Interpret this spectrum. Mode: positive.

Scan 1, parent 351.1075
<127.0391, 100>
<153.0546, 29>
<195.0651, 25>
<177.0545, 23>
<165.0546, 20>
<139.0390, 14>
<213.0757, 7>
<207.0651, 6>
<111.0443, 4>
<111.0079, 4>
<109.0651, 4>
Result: By mass alone: 139.0390 C7H7O3+, 127.0391 C6H7O3+. Formula: undetermined. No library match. It comes off at 113 s.

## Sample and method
Source: Penicillium sp.
Mass spectrometer: Q-Exactive Plus
Study design: Penicillium sp. was grown on potato dextrose broth that had been depleted by solid-phase extraction, over successive generations. The design probes how depleted medium affects metabolite production.
Preparation in this study: Q-Exactive Plus, data-dependent MS2, positive mode.
This injection: method: Q-Exactive Plus, ddMS2, positive mode; medium: potato dextrose broth, SPE-depleted
Study: Penicillium sp SPE DepletedMedia
Keywords: Penicillium
MassIVE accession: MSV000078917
